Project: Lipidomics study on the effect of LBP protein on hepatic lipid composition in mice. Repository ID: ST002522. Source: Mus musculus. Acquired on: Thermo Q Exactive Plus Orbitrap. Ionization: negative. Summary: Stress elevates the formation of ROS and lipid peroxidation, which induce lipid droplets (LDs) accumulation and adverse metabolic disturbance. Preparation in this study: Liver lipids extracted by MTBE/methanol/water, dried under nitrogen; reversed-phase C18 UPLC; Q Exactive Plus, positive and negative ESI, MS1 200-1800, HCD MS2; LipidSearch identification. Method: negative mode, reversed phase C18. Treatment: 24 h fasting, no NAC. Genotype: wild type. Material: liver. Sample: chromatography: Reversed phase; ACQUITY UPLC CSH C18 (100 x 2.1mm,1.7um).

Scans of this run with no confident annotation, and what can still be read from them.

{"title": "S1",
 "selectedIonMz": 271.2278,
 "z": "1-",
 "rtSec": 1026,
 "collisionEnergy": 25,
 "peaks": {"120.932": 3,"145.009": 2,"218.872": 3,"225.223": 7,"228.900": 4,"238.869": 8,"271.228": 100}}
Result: Best ion formula, uncertain: C16H31O3-.

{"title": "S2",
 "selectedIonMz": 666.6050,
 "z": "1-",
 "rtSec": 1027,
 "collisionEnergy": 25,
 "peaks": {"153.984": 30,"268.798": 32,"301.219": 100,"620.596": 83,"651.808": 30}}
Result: Best ion formula, uncertain: C41H80NO5-.

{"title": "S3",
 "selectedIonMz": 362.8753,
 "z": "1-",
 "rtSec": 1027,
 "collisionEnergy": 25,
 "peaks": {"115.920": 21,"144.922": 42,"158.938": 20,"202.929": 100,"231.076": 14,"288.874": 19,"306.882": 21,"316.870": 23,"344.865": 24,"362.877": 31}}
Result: Likely inorganic or metal-containing ion. Estimated probability 0.80.

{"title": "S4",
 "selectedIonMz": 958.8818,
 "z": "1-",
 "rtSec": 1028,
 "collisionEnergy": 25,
 "peaks": {"86.877": 6,"171.960": 7,"177.149": [7, "C9H21O3-"],"230.083": 10,"281.248": [100, "C18H33O2-"],"283.264": [24, "C18H35O2-"],"301.218": [11, "C20H29O2-"]}}
Result: Best ion formula, uncertain: C61H116NO6-. A better scan would help confirm this. Estimated probability 0.70.

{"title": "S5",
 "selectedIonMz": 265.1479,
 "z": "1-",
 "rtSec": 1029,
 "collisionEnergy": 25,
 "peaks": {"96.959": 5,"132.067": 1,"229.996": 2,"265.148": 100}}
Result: Best ion formula, uncertain: C12H25O4S-.

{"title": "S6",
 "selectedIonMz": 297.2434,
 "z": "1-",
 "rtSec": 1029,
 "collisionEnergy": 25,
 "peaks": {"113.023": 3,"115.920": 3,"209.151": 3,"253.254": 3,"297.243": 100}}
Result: Composition C18H33O3-; not identified further.

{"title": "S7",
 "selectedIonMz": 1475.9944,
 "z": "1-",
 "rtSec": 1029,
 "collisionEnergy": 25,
 "peaks": {"78.958": [21, "O3P-"],"106.905": 15,"120.074": 13,"152.995": [38, "C3H6O5P-"],"279.232": [100, "C18H31O2-"],"301.227": 43,"369.858": 15,"415.226": [28, "C28H31O3-"],"822.034": 18,"881.992": 16,"1475.991": [42, "precursor"]}}
Result: A weak lead: CL 74:8, C83H146O17P2, [M-H]-. A better scan would help confirm this. Estimated probability 0.56.

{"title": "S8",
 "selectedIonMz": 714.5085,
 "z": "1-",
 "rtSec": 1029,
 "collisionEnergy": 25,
 "peaks": {"110.941": 8,"255.233": [38, "C16H31O2-"],"279.232": [100, "C18H31O2-"],"305.066": 8,"446.398": 8,"588.503": 8,"714.508": [33, "precursor"]}}
Result: Probably PE 34:2, C39H74NO8P, as [M-H]-. Estimated probability 0.71.

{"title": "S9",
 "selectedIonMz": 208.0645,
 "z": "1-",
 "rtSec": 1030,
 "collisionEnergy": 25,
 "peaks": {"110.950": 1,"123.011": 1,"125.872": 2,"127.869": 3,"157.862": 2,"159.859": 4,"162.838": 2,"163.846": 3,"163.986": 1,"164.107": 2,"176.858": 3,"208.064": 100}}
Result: Likely inorganic or metal-containing ion. Estimated probability 0.80.

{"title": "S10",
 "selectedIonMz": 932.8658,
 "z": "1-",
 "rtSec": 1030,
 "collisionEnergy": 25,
 "peaks": {"174.186": [12, "C10H24NO-"],"231.994": 13,"255.232": [100, "C16H31O2-"],"283.264": [34, "C18H35O2-"],"655.572": 12,"662.402": 14,"665.482": 13}}
Result: Best ion formula, uncertain: C59H114NO6-. Estimated probability 0.81.

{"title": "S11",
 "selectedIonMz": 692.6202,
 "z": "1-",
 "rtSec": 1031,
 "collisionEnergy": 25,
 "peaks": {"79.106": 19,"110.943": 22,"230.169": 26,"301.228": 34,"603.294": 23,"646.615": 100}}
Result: Best ion formula, uncertain: C43H82NO5-.

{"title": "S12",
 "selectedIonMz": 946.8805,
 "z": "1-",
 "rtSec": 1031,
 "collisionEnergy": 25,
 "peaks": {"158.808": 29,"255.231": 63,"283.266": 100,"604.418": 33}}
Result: Best ion formula, uncertain: C60H116NO6-. A better scan would help confirm this.

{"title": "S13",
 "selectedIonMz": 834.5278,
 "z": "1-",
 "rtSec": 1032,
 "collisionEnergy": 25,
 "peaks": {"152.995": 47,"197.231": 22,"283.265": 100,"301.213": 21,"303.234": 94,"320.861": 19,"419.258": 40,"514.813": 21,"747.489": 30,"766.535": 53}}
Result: Composition C46H77NO10P-; not identified further. A better scan would help confirm this.

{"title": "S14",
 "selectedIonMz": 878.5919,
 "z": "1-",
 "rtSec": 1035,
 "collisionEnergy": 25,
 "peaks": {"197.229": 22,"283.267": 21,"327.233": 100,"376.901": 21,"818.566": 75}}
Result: A weak lead: PC 40:6, C48H84NO8P, [M+HCOO]-.

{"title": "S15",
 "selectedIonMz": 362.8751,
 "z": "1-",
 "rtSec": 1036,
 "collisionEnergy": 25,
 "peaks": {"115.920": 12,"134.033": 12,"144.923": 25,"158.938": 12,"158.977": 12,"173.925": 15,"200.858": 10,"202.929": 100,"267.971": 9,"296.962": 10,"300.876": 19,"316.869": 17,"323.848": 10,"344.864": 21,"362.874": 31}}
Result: Likely inorganic or metal-containing ion. Estimated probability 0.80.

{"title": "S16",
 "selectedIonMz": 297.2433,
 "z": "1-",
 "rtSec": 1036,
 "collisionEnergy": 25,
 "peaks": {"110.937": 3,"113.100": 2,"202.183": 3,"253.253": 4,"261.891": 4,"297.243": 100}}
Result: Best ion formula, uncertain: C18H33O3-.

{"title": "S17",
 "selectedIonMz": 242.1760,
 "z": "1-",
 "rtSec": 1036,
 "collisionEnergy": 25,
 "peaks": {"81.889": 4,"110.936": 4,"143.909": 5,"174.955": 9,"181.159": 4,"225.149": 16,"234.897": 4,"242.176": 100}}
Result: Best ion formula, uncertain: C13H24NO3-. A better scan would help confirm this.

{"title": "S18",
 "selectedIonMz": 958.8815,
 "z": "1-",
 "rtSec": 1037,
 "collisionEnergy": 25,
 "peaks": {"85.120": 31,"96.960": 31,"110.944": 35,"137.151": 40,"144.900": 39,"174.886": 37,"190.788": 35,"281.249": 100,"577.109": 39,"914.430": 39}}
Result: Best ion formula, uncertain: C61H116NO6-. Some main peaks are unassigned, so the spectrum may be mixed.

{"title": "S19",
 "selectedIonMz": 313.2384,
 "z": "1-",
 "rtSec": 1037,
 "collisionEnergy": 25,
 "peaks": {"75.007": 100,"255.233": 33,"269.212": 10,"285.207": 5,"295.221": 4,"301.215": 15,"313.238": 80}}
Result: Ion C18H33O4-, likely [M-H]- of C18H34O4; structure open.

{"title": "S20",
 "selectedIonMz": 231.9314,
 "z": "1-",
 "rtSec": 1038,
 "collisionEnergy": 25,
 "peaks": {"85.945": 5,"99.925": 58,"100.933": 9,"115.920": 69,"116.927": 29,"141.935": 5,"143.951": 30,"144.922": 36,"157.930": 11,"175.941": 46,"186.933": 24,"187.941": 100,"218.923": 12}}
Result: Likely inorganic or metal-containing ion. Estimated probability 0.80.

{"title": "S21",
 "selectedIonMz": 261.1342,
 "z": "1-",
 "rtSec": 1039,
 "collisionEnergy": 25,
 "peaks": {"83.049": 11,"90.932": 11,"125.096": 29,"146.922": 13,"152.047": 12,"187.097": [100, "C9H15O4- (C3H6O2 lost)"],"215.006": 14,"261.135": [37, "precursor"]}}
Result: Best ion formula, uncertain: C12H21O6-. Estimated probability 0.89.

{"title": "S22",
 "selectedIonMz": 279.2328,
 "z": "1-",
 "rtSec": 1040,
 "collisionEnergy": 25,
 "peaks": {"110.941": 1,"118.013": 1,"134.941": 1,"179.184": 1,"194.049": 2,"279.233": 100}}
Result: Best ion formula, uncertain: C18H31O2-. May be an in-source fragment.

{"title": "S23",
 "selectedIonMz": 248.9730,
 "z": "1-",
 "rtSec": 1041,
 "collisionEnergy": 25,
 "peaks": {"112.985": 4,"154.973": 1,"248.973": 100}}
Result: Likely inorganic or metal-containing ion. A better scan would help confirm this. Estimated probability 0.78.

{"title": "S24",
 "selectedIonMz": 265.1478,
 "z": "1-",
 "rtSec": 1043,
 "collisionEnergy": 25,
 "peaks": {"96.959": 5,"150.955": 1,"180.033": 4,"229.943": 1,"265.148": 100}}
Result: Best ion formula, uncertain: C12H25O4S-.

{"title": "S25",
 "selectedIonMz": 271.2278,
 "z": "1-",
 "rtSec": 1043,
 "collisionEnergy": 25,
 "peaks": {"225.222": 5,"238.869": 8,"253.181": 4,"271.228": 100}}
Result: Best ion formula, uncertain: C16H31O3-. A better scan would help confirm this.
